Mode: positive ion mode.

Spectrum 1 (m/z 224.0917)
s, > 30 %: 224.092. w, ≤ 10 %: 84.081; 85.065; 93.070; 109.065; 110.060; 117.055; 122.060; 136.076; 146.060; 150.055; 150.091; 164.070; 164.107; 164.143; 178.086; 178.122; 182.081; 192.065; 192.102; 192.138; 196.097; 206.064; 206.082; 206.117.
Ion formula C11H14NO4+; adduct and structure open. Estimated probability 0.96. Eluted at 3.6 min.
Peak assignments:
  84.081 = C5H10N+ (C6H4O4 lost)
  85.065 = C5H9O+ (C6H5NO3 lost)
  93.070 = C7H9+ (C4H5NO4 lost)
  109.065 = C7H9O+ (C4H5NO3 lost)
  110.060 = C6H8NO+ (C5H6O3 lost)
  117.055 = C5H9O3+ (C6H5NO lost)
  122.060 = C7H8NO+ (C4H6O3 lost)
  136.076 = C8H10NO+ (C3H4O3 lost)
  146.060 = C9H8NO+ (C2H6O3 lost)
  150.055 = C8H8NO2+ (C3H6O2 lost)
  150.091 = C9H12NO+ (C2H2O3 lost)
  164.070 = C9H10NO2+ (C2H4O2 lost)
  178.086 = C10H12NO2+ (CH2O2 lost)
  182.081 = C9H12NO3+ (C2H2O lost)
  192.065 = C10H10NO3+ (CH4O lost)
  196.097 = C10H14NO3+ (CO lost)
  206.082 = C11H12NO3+ (H2O lost)
  224.092 = precursor

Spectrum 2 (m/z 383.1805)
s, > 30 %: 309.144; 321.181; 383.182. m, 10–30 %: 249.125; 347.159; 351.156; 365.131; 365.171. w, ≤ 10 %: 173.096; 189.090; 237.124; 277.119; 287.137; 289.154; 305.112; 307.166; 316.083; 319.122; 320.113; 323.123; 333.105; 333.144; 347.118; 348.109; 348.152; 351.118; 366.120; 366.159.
Precursor loses H2O to 365.171, CH4O to 351.156, 2 H2O to 347.159. Ranked ion formulas (unconfirmed): C18H27N2O7+, score 0.50. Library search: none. Eluted at 3.7 min.

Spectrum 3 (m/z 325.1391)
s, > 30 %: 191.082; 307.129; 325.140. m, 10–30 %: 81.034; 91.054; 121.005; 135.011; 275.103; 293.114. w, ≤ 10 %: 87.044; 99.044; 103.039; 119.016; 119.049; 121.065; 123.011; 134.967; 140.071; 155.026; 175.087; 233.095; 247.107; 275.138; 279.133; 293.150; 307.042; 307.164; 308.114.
[M+H]+ of C15H20N2O6, probably Quinoxalinedione + 2Methyl +, Cc1cc2[nH]c(=O)c(=O)n(CC(O)C(O)C(O)CO)c2cc1C. Estimated probability 0.74. Eluted at 3.8 min.
Peak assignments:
  81.034 = C5H5O+
  87.044 = C4H7O2+
  91.054 = C7H7+
  99.044 = C5H7O2+
  103.039 = C4H7O3+
  119.049 = C8H7O+
  121.065 = C8H9O+
  140.071 = C7H10NO2+ (C8H11NO4 lost)
  175.087 = C10H11N2O+ (C5H10O5 lost)
  191.082 = C10H11N2O2+ (C5H10O4 lost)
  247.107 = C13H15N2O3+ (C2H6O3 lost)
  275.103 = C14H15N2O4+ (CH6O2 lost)
  279.133 = C14H19N2O4+ (CH2O2 lost)
  293.114 = C14H17N2O5+ (CH4O lost)
  307.129 = C15H19N2O5+ (H2O lost)
  308.114 = C15H18NO6+ (NH3 lost)
  325.140 = precursor
Ranked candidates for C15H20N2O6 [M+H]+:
  Quinoxalinedione + 2Methyl +, Cc1cc2[nH]c(=O)c(=O)n(CC(O)C(O)C(O)CO)c2cc1C: 74%
  none of these: 26%

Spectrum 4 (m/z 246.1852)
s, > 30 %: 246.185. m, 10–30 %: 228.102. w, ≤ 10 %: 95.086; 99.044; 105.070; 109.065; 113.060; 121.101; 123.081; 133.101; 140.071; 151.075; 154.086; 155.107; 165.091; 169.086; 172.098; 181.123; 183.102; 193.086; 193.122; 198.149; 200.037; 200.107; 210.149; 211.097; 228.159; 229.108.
Tentative composition C16H24NO+. Another ion of the same compound would help confirm this. Eluted at 3.8 min.

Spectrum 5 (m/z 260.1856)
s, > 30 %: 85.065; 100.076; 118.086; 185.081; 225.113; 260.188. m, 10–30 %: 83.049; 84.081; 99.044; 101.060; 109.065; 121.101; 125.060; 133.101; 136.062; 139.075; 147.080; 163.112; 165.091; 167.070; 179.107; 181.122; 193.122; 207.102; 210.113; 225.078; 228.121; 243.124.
Tentative composition C13H26NO4+. Estimated probability 0.89. Eluted at 3.9 min.
Peak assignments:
  83.049 = C5H7O+ (C8H19NO3 lost)
  84.081 = C5H10N+ (C8H16O4 lost)
  85.065 = C5H9O+ (C8H17NO3 lost)
  99.044 = C5H7O2+ (C8H19NO2 lost)
  100.076 = C5H10NO+ (C8H16O3 lost)
  101.060 = C5H9O2+ (C8H17NO2 lost)
  109.065 = C7H9O+ (C6H17NO3 lost)
  118.086 = C5H12NO2+ (C8H14O2 lost)
  121.101 = C9H13+ (C4H13NO4 lost)
  125.060 = C7H9O2+ (C6H17NO2 lost)
  133.101 = C10H13+ (C3H13NO4 lost)
  139.075 = C8H11O2+ (C5H15NO2 lost)
  147.080 = C10H11O+ (C3H15NO3 lost)
  163.112 = C11H15O+ (C2H11NO3 lost)
  165.091 = C10H13O2+ (C3H13NO2 lost)
  179.107 = C11H15O2+ (C2H11NO2 lost)
  181.122 = C11H17O2+ (C2H9NO2 lost)
  193.122 = C12H17O2+ (CH9NO2 lost)
  260.188 = precursor

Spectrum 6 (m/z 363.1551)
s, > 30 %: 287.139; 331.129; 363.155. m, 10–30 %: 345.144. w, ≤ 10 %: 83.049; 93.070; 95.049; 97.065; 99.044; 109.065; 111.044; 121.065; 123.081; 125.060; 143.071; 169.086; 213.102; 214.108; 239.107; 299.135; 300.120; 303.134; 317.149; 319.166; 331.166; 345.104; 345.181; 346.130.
Likely formula C18H22N2O6 ([M+H]+, ion C18H23N2O6+). Estimated probability 0.82. Eluted at 3.9 min.
Peak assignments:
  83.049 = C5H7O+
  93.070 = C7H9+
  95.049 = C6H7O+
  97.065 = C6H9O+
  99.044 = C5H7O2+
  109.065 = C7H9O+
  111.044 = C6H7O2+
  121.065 = C8H9O+
  123.081 = C8H11O+
  125.060 = C7H9O2+
  143.071 = C7H11O3+
  169.086 = C9H13O3+ (C9H10N2O3 lost)
  213.102 = C13H13N2O+ (C5H10O5 lost)
  239.107 = C16H15O2+ (C2H8N2O4 lost)
  287.139 = C16H19N2O3+ (C2H4O3 lost)
  303.134 = C16H19N2O4+ (C2H4O2 lost)
  319.166 = C17H23N2O4+ (CO2 lost)
  331.129 = C17H19N2O5+ (CH4O lost)
  363.155 = precursor

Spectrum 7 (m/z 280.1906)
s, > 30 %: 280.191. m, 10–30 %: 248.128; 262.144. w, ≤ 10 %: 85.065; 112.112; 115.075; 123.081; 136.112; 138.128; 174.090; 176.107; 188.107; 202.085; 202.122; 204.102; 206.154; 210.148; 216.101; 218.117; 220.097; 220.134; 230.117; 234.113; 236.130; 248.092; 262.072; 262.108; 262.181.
Tentative composition C16H26NO3+. The call may need more than this one scan. Eluted at 3.9 min.

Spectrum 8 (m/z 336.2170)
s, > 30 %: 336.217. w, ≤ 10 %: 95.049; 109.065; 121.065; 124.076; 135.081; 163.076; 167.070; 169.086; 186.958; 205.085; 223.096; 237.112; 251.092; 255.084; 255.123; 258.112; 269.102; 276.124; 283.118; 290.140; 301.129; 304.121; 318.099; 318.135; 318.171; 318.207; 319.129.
Ion formula C19H30NO4+; adduct and structure open. Another ion of the same compound would help confirm this. Estimated probability 0.93. Eluted at 3.9 min.
Peak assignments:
  95.049 = C6H7O+
  109.065 = C7H9O+
  121.065 = C8H9O+
  124.076 = C7H10NO+
  135.081 = C9H11O+
  163.076 = C10H11O2+ (C9H19NO2 lost)
  167.070 = C9H11O3+ (C10H19NO lost)
  169.086 = C9H13O3+ (C10H17NO lost)
  205.085 = C12H13O3+ (C7H17NO lost)
  223.096 = C12H15O4+ (C7H15N lost)
  237.112 = C13H17O4+ (C6H13N lost)
  318.207 = C19H28NO3+ (H2O lost)
  336.217 = precursor

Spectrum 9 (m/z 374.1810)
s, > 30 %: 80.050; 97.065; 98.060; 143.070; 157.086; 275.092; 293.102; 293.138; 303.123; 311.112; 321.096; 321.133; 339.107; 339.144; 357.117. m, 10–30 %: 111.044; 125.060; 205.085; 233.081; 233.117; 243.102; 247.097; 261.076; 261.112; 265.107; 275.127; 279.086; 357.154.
Tentative composition C17H28NO8+. Estimated probability 0.83. Eluted at 4.0 min.
Peak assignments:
  97.065 = C6H9O+
  111.044 = C6H7O2+
  125.060 = C7H9O2+
  143.070 = C7H11O3+
  157.086 = C8H13O3+
  205.085 = C12H13O3+ (C5H15NO5 lost)
  233.117 = C14H17O3+ (C3H11NO5 lost)
  243.102 = C15H15O3+ (C2H13NO5 lost)
  247.097 = C14H15O4+ (C3H13NO4 lost)
  261.076 = C14H13O5+ (C3H15NO3 lost)
  261.112 = C15H17O4+ (C2H11NO4 lost)
  265.107 = C14H17O5+ (C3H11NO3 lost)
  275.092 = C15H15O5+ (C2H13NO3 lost)
  275.127 = C16H19O4+ (CH9NO4 lost)
  279.086 = C14H15O6+ (C3H13NO2 lost)
  293.102 = C15H17O6+ (C2H11NO2 lost)
  293.138 = C16H21O5+ (CH7NO3 lost)
  303.123 = C17H19O5+ (H9NO3 lost)
  311.112 = C15H19O7+ (C2H9NO lost)
  321.133 = C17H21O6+ (2 H2O + NH3 lost)
  339.144 = C17H23O7+ (H2O + NH3 lost)
  357.154 = C17H25O8+ (NH3 lost)

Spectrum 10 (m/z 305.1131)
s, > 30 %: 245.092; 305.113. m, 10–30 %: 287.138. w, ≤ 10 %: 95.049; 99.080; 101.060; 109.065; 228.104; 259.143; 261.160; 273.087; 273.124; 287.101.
Tentative composition C15H17N2O5+. Estimated probability 0.55. Eluted at 4.0 min.
Peak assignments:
  99.080 = C6H11O+
  109.065 = C7H9O+ (C8H8N2O4 lost)
  245.092 = C13H13N2O3+ (C2H4O2 lost)
  273.087 = C14H13N2O4+ (CH4O lost)
  305.113 = precursor

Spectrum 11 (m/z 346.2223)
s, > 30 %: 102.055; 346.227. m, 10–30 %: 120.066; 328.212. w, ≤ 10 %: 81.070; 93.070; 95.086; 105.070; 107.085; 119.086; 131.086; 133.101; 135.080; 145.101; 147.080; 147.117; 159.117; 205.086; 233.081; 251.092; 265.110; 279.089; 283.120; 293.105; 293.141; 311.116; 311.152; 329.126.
Precursor loses H2O to 328.212. Ranked ion formulas (unconfirmed): C17H32NO6+, score 0.90. The first would be C17H31NO6 as [M+H]+. Assuming C17H32NO6+: main product ions: 328.212 C17H30NO5+, 159.117 C12H15+, 147.117 C11H15+, 147.080 C10H11O+, 145.101 C11H13+, 135.080 C9H11O+, 133.101 C10H13+, 131.086 C10H11+, 120.066 C4H10NO3+, 119.086 C9H11+, 107.085 C8H11+, 105.070 C8H9+, 102.055 C4H8NO2+, 95.086 C7H11+, 93.070 C7H9+, 81.070 C6H9+. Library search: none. Eluted at 4.1 min.

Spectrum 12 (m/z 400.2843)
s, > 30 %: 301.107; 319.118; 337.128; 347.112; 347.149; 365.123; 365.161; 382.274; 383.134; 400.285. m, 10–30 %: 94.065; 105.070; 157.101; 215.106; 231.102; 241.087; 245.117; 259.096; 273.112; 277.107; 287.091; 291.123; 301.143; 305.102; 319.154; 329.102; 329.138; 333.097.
Precursor loses H2O to 382.274. Small ions: 157.101 C12H13+, 105.070 C8H9+, 94.065 C6H8N+. Formula: undetermined. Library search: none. Eluted at 4.1 min.

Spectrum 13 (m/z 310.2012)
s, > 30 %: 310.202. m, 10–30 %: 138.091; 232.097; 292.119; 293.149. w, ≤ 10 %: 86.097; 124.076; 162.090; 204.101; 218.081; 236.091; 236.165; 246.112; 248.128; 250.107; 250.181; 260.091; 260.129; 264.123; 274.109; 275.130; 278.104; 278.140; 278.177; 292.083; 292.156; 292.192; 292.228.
Tentative composition C17H28NO4+. Eluted at 4.2 min.

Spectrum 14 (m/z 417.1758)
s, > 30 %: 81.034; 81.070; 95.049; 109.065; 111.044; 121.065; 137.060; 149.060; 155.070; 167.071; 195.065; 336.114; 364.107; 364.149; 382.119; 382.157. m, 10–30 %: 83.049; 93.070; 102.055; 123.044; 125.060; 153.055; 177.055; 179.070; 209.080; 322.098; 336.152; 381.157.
Precursor loses C12H20O10 to 93.070. Small ions: 167.071 C9H11O3+, 155.070 C8H11O3+, 137.060 C8H9O2+, 125.060 C7H9O2+, 123.044 C7H7O2+, 121.065 C8H9O+, 111.044 C6H7O2+, 109.065 C7H9O+, 102.055 C4H8NO2+, 95.049 C6H7O+, 93.070 C7H9+, 83.049 C5H7O+, 81.070 C6H9+, 81.034 C5H5O+. Formula: undetermined. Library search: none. Eluted at 4.3 min.

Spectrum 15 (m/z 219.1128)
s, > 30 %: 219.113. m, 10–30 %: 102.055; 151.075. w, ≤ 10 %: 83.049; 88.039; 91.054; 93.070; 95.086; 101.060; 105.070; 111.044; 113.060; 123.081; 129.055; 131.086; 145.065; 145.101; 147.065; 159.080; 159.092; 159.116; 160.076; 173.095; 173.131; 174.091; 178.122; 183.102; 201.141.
Likely formula C12H14N2O2 ([M+H]+, ion C12H15N2O2+). Estimated probability 0.85. Eluted at 4.3 min.
Peak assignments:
  83.049 = C5H7O+ (C7H8N2O lost)
  88.039 = C3H6NO2+ (C9H9N lost)
  91.054 = C7H7+ (C5H8N2O2 lost)
  93.070 = C7H9+ (C5H6N2O2 lost)
  95.086 = C7H11+ (C5H4N2O2 lost)
  101.060 = C5H9O2+ (C7H6N2 lost)
  102.055 = C4H8NO2+ (C8H7N lost)
  105.070 = C8H9+ (C4H6N2O2 lost)
  111.044 = C6H7O2+ (C6H8N2 lost)
  113.060 = C6H9O2+ (C6H6N2 lost)
  123.081 = C8H11O+ (C4H4N2O lost)
  131.086 = C10H11+ (C2H4N2O2 lost)
  145.065 = C10H9O+ (C2H6N2O lost)
  145.101 = C11H13+ (CH2N2O2 lost)
  151.075 = C9H11O2+ (C3H4N2 lost)
  159.080 = C11H11O+ (CH4N2O lost)
  159.092 = C10H11N2+ (C2H4O2 lost)
  160.076 = C10H10NO+ (C2H5NO lost)
  174.091 = C11H12NO+ (CH3NO lost)
  219.113 = precursor

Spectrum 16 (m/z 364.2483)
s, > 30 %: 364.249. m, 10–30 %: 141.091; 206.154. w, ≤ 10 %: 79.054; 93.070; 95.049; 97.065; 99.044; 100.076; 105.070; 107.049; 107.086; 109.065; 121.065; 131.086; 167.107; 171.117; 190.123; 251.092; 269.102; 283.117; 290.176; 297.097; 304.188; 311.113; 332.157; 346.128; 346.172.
Likely formula C21H33NO4 ([M+H]+, ion C21H34NO4+). Estimated probability 0.76. Eluted at 4.4 min.
Peak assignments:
  79.054 = C6H7+
  93.070 = C7H9+
  95.049 = C6H7O+
  97.065 = C6H9O+
  99.044 = C5H7O2+
  100.076 = C5H10NO+
  105.070 = C8H9+
  107.049 = C7H7O+
  107.086 = C8H11+
  109.065 = C7H9O+
  121.065 = C8H9O+
  131.086 = C10H11+
  141.091 = C8H13O2+
  167.107 = C10H15O2+ (C11H19NO2 lost)
  171.117 = C13H15+ (C8H19NO4 lost)
  190.123 = C12H16NO+ (C9H18O3 lost)
  206.154 = C13H20NO+ (C8H14O3 lost)
  290.176 = C17H24NO3+ (C4H10O lost)
  364.249 = precursor

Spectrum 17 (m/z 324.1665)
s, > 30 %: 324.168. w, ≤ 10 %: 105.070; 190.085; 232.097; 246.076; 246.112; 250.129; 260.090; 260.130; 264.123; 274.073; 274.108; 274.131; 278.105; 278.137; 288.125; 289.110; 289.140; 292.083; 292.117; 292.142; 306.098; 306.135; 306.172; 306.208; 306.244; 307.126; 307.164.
Small ions: 105.070 C8H9+. Formula: undetermined. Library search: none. Eluted at 4.4 min.

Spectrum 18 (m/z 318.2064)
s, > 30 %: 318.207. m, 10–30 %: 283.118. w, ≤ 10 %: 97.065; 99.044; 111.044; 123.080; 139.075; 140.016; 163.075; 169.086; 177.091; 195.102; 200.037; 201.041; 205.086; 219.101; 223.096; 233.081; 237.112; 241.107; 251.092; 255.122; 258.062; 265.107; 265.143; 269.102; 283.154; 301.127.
Tentative composition C19H28NO3+. Eluted at 4.5 min.

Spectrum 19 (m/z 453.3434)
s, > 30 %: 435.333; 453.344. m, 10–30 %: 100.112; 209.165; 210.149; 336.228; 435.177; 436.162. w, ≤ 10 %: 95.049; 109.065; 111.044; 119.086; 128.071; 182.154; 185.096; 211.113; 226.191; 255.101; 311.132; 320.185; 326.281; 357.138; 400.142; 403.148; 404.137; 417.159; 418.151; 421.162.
Tentative composition C24H45N4O4+. Estimated probability 0.58. Eluted at 4.7 min.
Peak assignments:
  95.049 = C6H7O+
  100.112 = C6H14N+
  109.065 = C7H9O+
  111.044 = C6H7O2+
  119.086 = C9H11+
  128.071 = C6H10NO2+
  182.154 = C11H20NO+
  185.096 = C13H13O+
  209.165 = C12H21N2O+
  210.149 = C12H20NO2+
  211.113 = C15H15O+
  226.191 = C12H24N3O+
  326.281 = C18H36N3O2+ (C6H9NO2 lost)
  336.228 = C18H30N3O3+ (C6H15NO lost)
  435.333 = C24H43N4O3+ (H2O lost)
  453.344 = precursor

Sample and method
Instrument: Q Exactive
Run type: standard
Material: DOM standard
Project: Moorea2021 Diel PearlJam Recharge
